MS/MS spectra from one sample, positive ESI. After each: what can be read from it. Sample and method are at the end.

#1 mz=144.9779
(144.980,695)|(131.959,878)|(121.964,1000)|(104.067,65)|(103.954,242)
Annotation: Reads as inorganic or metal-containing ion. RT 8.9 min.

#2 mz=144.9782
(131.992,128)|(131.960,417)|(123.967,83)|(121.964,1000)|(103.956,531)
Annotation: Reads as inorganic or metal-containing ion. RT 9.0 min.

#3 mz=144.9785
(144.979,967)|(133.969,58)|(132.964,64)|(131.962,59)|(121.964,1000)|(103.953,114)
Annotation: Reads as inorganic or metal-containing ion. RT 9.0 min.

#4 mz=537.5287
(537.532,448) "precursor"|(489.806,394)|(471.804,122)|(399.794,81)|(381.805,189)|(283.279,90)|(282.278,1000) "C18H36NO+"|(281.293,99) "C18H37N2+"|(233.182,120)|(98.980,145)
Annotation: Ion formula probably C34H69N2O2+. A better scan would help confirm this. RT 9.1 min.
Candidates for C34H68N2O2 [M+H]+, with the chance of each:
N-[2-(hexadecanoylamino)ethyl]hexadecanamide, CCCCCCCCCCCCCCCC(=O)NCCNC(=O)CCCCCCCCCCCCCCC: 0.20
something else: 0.80

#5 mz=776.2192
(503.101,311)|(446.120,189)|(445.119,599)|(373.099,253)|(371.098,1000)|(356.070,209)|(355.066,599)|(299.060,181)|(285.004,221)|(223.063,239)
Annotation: Reads as siloxane background ion. A better scan would help confirm this. RT 9.1 min.

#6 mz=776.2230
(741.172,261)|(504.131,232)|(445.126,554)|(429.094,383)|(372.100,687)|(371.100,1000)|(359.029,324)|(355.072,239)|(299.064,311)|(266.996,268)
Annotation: Reads as siloxane background ion. A better scan would help confirm this. RT 9.1 min.

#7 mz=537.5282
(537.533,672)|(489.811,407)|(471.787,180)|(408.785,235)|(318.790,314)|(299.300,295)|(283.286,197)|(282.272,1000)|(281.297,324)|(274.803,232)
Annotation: Ion formula probably C34H69N2O2+. A better scan would help confirm this. Some main peaks are unassigned, so the spectrum may be mixed. RT 9.2 min.

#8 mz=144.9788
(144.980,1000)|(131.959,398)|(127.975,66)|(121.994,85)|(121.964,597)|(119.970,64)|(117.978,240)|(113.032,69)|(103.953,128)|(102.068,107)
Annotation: Reads as inorganic or metal-containing ion. RT 9.5 min.

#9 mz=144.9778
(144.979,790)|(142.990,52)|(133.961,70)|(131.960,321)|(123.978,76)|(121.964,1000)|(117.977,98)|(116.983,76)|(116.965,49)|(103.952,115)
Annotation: Reads as inorganic or metal-containing ion. RT 9.5 min.

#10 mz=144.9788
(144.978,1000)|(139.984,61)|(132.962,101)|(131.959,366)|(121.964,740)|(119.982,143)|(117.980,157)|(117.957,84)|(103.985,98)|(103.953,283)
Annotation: Reads as inorganic or metal-containing ion. RT 9.6 min.

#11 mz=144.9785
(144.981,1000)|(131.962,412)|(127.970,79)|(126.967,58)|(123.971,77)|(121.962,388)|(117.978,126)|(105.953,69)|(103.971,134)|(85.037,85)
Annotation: Reads as inorganic or metal-containing ion. A better scan would help confirm this. RT 9.6 min.

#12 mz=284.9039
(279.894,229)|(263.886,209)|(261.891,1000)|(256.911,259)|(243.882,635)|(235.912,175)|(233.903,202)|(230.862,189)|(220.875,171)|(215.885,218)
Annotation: Reads as inorganic or metal-containing ion. A better scan would help confirm this. RT 9.7 min.

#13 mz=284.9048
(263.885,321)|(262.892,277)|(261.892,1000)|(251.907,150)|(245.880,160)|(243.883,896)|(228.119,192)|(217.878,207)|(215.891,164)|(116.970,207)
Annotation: Reads as inorganic or metal-containing ion. A better scan would help confirm this. RT 9.7 min.

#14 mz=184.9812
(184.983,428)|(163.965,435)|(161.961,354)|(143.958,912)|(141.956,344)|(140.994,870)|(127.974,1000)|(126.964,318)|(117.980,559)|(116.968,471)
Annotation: Reads as inorganic or metal-containing ion. A better scan would help confirm this. RT 9.7 min.

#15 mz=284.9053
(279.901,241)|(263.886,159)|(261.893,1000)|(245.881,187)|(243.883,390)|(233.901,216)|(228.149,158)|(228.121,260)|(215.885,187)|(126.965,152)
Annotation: Reads as inorganic or metal-containing ion. A better scan would help confirm this. RT 9.7 min.

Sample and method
Source: Homo sapiens
Instrument: maXis
Preparation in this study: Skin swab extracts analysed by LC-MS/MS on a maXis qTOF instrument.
Material: skin swab extract
Data set: skin swabs
